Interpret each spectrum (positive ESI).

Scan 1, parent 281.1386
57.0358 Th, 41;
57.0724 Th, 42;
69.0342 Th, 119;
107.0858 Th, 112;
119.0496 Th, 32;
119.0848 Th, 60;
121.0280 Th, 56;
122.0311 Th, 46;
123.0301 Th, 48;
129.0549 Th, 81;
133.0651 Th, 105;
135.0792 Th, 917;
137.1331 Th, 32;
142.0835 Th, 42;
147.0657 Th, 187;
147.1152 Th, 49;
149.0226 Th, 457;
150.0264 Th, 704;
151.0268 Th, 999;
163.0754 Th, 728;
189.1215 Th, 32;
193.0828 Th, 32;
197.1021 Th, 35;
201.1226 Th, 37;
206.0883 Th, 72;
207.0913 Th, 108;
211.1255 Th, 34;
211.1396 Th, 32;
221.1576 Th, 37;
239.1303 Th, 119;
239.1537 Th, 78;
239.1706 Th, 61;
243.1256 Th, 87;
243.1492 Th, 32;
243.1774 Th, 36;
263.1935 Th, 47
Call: Mass differences fit C6H10O4 to 135.0792. Fragments with one fitting formula: 129.0549 C6H9O3+, 119.0848 C9H11+, 107.0858 C8H11+, 69.0342 C4H5O+. Formula: undetermined. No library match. It comes off at 0.5 min.

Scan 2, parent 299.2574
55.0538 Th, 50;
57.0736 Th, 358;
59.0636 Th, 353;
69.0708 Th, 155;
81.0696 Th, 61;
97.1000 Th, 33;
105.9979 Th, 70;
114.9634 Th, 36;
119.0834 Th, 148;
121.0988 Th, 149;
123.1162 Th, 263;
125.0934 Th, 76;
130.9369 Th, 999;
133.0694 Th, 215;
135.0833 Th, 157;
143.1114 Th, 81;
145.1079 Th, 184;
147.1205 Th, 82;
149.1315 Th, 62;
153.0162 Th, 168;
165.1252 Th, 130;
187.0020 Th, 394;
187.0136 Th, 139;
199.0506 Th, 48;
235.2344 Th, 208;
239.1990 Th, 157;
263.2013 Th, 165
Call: Ion formula probably C18H35O3+. A better scan would help confirm this. Much of the strong signal is not assigned to this ion. It comes off at 0.9 min.

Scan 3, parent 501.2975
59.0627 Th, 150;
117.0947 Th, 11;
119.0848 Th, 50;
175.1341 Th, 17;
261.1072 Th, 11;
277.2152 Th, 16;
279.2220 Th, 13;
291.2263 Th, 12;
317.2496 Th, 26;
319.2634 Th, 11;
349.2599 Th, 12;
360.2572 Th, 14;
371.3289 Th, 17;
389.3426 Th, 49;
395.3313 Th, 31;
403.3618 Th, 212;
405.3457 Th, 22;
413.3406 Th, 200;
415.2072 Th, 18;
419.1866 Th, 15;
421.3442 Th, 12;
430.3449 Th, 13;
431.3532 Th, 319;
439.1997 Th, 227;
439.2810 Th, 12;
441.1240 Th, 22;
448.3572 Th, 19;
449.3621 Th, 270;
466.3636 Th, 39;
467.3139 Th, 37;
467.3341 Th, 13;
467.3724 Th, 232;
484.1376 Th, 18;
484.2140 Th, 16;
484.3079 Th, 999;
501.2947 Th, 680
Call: Ion formula probably C26H46O7P+. This ion alone may not settle the call. Much of the strong signal is not assigned to this ion. It comes off at 0.9 min.

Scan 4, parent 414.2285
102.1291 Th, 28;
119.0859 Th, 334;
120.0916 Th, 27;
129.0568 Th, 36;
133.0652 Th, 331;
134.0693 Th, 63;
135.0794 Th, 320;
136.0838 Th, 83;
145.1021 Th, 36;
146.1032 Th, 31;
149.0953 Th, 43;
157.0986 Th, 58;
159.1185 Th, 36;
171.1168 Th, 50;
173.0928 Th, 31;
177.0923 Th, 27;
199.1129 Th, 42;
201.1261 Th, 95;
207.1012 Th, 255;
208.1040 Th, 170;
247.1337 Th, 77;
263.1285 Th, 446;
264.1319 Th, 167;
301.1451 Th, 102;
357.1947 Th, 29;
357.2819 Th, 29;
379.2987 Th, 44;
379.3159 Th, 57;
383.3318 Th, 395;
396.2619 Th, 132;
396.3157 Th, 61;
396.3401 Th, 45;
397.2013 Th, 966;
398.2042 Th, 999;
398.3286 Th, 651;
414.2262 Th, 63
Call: Ion formula probably C24H32NO5+. Confidence 0.55. It comes off at 1.2 min.
Peak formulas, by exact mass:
- 414.2262: C24H32NO5+ precursor
- 397.2013: C24H29O5+ loss of NH3
- 301.1451: C21H19NO+•
- 263.1285: C15H19O4+
- 247.1337: C15H19O3+
- 207.1012: C12H15O3+
- 201.1261: C14H17O+
- 171.1168: C13H15+
- 149.0953: C10H13O+
- 135.0794: C9H11O+
- 133.0652: C9H9O+
- 119.0859: C9H11+

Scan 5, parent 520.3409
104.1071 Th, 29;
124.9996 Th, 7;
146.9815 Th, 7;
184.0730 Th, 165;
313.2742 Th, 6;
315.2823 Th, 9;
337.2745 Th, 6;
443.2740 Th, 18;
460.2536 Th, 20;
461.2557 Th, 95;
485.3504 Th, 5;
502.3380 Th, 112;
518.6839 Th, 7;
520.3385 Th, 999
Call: Tentatively the lipid LPC 18:2 (C26H50NO7P, [M+H]+). It comes off at 1.5 min.

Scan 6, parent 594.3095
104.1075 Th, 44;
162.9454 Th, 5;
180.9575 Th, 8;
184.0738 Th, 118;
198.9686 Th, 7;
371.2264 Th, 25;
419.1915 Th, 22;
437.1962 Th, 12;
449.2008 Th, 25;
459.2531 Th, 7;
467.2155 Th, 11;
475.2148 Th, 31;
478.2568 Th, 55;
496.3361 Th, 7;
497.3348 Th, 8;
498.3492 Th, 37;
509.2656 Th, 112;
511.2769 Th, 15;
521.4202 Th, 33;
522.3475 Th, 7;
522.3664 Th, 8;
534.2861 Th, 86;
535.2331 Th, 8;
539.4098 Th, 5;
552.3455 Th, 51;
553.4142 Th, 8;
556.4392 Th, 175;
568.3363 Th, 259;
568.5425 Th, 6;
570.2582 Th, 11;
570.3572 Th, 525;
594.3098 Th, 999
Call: Mass differences fit C2H4O2 to 534.2861. Fragments with one fitting formula: 104.1075 C5H14NO+. Formula: undetermined. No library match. It comes off at 1.5 min.

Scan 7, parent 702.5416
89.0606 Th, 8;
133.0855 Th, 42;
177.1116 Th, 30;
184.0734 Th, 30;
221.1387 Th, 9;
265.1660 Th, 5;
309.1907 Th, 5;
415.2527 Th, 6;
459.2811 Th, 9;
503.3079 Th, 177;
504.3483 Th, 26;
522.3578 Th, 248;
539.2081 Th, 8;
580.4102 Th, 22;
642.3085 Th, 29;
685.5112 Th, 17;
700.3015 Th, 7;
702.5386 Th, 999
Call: Ion formula probably C35H76NO12+. It comes off at 1.7 min.

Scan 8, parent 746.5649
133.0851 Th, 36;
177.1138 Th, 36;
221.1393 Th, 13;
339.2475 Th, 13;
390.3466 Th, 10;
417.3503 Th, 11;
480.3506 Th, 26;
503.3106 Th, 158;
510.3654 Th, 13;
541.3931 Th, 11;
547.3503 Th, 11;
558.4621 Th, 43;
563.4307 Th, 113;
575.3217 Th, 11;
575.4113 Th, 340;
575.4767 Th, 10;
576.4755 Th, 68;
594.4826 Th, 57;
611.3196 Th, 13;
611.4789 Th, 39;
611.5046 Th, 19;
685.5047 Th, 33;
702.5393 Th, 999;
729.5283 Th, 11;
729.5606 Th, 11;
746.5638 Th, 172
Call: Ion formula probably C37H80NO13+. This spectrum alone may not be enough to confirm it. It comes off at 1.9 min.

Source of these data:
Method: QTOF positive mode
Run type: pooled QC
Project: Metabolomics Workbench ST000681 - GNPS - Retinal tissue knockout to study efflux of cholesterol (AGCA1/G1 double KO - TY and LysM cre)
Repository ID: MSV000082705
